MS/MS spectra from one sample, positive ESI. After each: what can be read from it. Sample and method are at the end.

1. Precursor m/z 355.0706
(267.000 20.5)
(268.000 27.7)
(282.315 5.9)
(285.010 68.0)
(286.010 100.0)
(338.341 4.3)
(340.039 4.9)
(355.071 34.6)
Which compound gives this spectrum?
Likely siloxane background ion. This scan alone may not settle the call. Retention 2400 s.

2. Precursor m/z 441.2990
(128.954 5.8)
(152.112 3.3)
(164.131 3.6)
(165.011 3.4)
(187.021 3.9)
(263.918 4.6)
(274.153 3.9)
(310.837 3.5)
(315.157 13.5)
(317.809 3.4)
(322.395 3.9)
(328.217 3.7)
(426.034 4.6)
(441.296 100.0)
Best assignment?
Composition C26H42NaO4+; not identified further. This ion alone may not settle the call. Retention 2402 s.

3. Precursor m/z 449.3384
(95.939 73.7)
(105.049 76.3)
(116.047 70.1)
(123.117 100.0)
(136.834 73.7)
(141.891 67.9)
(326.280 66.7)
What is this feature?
Best ion formula, uncertain: C26H45N2O4+. This scan alone may not settle the call. Retention 2406 s.

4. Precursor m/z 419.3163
(149.024 100.0) C8H5O3+
Which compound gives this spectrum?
Ion C26H43O4+, likely [M+H]+ of C26H42O4; structure open. Retention 2415 s.
Candidates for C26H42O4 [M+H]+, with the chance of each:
- Diisononyl phthalate, CC(C)CCCCCCOC(=O)c1ccccc1C(=O)OCCCCCCC(C)C 0.30
- Octyl decyl phthalate, CCCCCCCCCCOC(=O)c1ccccc1C(=O)OCCCCCCCC 0.05
- 2-O-(5-methylhexyl) 1-O-undecyl benzene-1,2-dicarboxylate, CCCCCCCCCCCOC(=O)c1ccccc1C(=O)OCCCCC(C)C 0.04
- 1-O-dodecyl 2-O-(4-methylpentyl) benzene-1,2-dicarboxylate, CCCCCCCCCCCCOC(=O)c1ccccc1C(=O)OCCCC(C)C 0.04
- Dinonyl phthalate, CCCCCCCCCOC(=O)c1ccccc1C(=O)OCCCCCCCCC 0.04
- not listed 0.53

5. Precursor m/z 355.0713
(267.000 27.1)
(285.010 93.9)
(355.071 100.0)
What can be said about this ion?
Likely siloxane background ion. Retention 2426 s.

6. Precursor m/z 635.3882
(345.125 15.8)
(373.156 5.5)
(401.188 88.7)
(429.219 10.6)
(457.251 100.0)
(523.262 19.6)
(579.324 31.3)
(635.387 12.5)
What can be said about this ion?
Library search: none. Candidate ion formulas, none certain: C39H56O5P+ (93% of fragment height). Neutral losses: C4H8 to 579.324. Retention 2428 s.

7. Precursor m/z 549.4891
(93.070 3.9) C7H9+
(95.085 33.1) C7H11+
(97.101 17.0) C7H13+
(101.980 3.3)
(107.086 3.8) C8H11+
(109.101 21.1) C8H13+
(111.117 8.6) C8H15+
(121.101 12.3) C9H13+
(123.117 11.7) C9H15+
(135.118 10.7) C10H15+
(137.132 4.4) C10H17+
(142.982 3.1)
(149.133 5.4) C11H17+
(151.150 3.5)
(210.185 4.8)
(211.191 9.2)
(228.216 4.0)
(237.222 9.6) C16H29O+
(265.252 6.9) C18H33O+
(392.204 5.4)
(448.270 6.3)
(460.281 2.9)
(504.335 4.4)
(519.204 2.9)
(531.712 3.6)
(549.489 100.0) C35H65O4+ (precursor)
Identity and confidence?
Ion C35H65O4+, likely [M+H-H2O]+ of C35H66O5; structure open. Retention 2445 s.

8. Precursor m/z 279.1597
(149.024 100.0) C8H5O3+
(195.060 7.2)
(207.964 5.9)
(236.193 6.8)
(237.102 6.3)
Best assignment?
Ion C16H23O4+, likely [M+H]+ of C16H22O4; structure open. Retention 2478 s.
Candidates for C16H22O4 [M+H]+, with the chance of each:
- Dibutyl phthalate, CCCCOC(=O)c1ccccc1C(=O)OCCCC 0.30
- Diisobutyl phthalate, CC(C)COC(=O)c1ccccc1C(=O)OCC(C)C 0.06
- Octyl hydrogen phthalate, CCCCCCCCOC(=O)c1ccccc1C(=O)O 0.05
- not listed 0.59

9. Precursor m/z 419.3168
(95.085 6.3) C7H11+
(149.024 100.0) C8H5O3+
Annotation?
Ion C26H43O4+, likely [M+H]+ of C26H42O4; structure open. Retention 2481 s.
Candidates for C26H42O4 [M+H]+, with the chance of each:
- Diisononyl phthalate, CC(C)CCCCCCOC(=O)c1ccccc1C(=O)OCCCCCCC(C)C 0.13
- Octyl decyl phthalate, CCCCCCCCCCOC(=O)c1ccccc1C(=O)OCCCCCCCC 0.06
- 1-O-dodecyl 2-O-(4-methylpentyl) benzene-1,2-dicarboxylate, CCCCCCCCCCCCOC(=O)c1ccccc1C(=O)OCCCC(C)C 0.04
- Dinonyl phthalate, CCCCCCCCCOC(=O)c1ccccc1C(=O)OCCCCCCCCC 0.03
- Di(2-nonyl) phthalate, CCCCCCCC(C)OC(=O)c1ccccc1C(=O)OC(C)CCCCCCC 0.03
- not listed 0.71

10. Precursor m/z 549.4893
(93.070 4.5) C7H9+
(95.085 27.9) C7H11+
(97.101 16.2) C7H13+
(107.086 6.2) C8H11+
(109.101 19.0) C8H13+
(121.101 20.3) C9H13+
(123.117 14.9) C9H15+
(135.117 17.5) C10H15+
(137.133 10.0) C10H17+
(143.113 3.7)
(149.133 4.9) C11H17+
(213.979 3.8)
(219.210 10.2) C16H27+
(237.222 6.1) C16H29O+
(239.238 7.0) C16H31O+
(266.896 4.3)
(313.276 8.7)
(353.886 3.7)
(389.388 3.9)
(437.190 4.5)
(467.523 3.8)
(493.244 5.2)
(549.489 100.0) C35H65O4+ (precursor)
What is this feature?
Ion C35H65O4+, likely [M+H-H2O]+ of C35H66O5; structure open. Retention 2530 s.

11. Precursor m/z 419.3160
(95.049 9.3) C6H7O+
(121.028 8.0) C7H5O2+
(149.024 35.7) C8H5O3+
(149.060 100.0) C9H9O2+
(150.063 12.0)
(166.087 5.4)
Annotation?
Ion C26H43O4+, likely [M+H]+ of C26H42O4; structure open. Retention 2573 s.

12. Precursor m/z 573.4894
(95.085 15.0) C7H11+
(97.101 4.6) C7H13+
(107.086 4.4) C8H11+
(109.101 11.9) C8H13+
(121.101 6.8) C9H13+
(122.956 3.3)
(123.117 8.2) C9H15+
(139.878 2.9)
(168.071 2.8)
(176.954 3.6)
(215.854 3.4)
(267.267 7.0) C18H35O+
(341.306 7.1) C21H41O3+
(363.173 12.4)
(419.234 5.3)
(444.832 3.7)
(471.654 3.0)
(488.226 2.6)
(533.740 3.4)
(573.487 100.0) C37H65O4+ (precursor)
What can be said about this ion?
Best ion formula, uncertain: C37H65O4+. Retention 2575 s.

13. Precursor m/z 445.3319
(97.912 5.5)
(119.085 5.0) C9H11+
(128.954 5.7)
(139.148 12.0) C10H19+
(149.024 100.0) C8H5O3+
(160.885 4.8)
(186.044 4.9)
(216.984 4.6)
(295.209 4.9)
(341.019 17.2)
(359.029 22.6)
(364.699 4.4)
(442.487 4.4)
Annotation?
Ion C28H45O4+, likely [M+H]+ of C28H44O4; structure open. Retention 2577 s.
Candidates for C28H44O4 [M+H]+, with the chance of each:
- CCCCCCC=CCCOC(=O)c1ccccc1C(=O)OCCCCCCCCCC (in silico) 0.11
- not listed 0.89

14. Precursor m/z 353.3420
(96.066 14.7)
(104.102 12.9)
(109.101 21.9) C8H13+
(111.117 20.4) C8H15+
(118.990 13.0)
(123.117 32.4) C9H15+
(128.954 15.1)
(212.834 16.8)
(285.279 100.0) C18H37O2+ (C5H8 lost)
(335.293 18.1)
What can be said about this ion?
Ion C23H45O2+, likely [M+H]+ of C23H44O2; structure open. Retention 2589 s.

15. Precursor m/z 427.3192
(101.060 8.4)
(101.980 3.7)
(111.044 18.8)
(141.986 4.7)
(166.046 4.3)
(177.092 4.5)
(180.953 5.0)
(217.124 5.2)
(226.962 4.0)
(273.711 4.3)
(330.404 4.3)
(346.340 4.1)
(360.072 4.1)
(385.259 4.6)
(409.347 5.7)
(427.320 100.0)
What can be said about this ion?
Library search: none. No formula scored well. Small ions: 111.044 C6H7O2+, 101.060 C5H9O2+. Retention 2611 s.

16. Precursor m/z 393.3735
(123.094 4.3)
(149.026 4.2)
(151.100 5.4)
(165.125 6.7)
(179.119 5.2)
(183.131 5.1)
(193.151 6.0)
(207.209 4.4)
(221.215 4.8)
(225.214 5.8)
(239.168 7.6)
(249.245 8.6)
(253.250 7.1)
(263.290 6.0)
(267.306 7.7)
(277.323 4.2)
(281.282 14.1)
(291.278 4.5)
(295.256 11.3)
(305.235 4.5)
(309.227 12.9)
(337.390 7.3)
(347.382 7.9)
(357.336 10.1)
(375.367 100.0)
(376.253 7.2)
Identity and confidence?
Best ion formula, uncertain: C26H49O2+. Retention 2629 s.

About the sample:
Species: Homo sapiens
Instrument: LTQ Orbitrap Velos
This injection: material: primary lung fibroblasts; method: lipidomics LC-MS/MS, positive mode, HSS T3, LTQ Orbitrap Velos; treatment: icMERS-CoV infection; time: 12 h
Study: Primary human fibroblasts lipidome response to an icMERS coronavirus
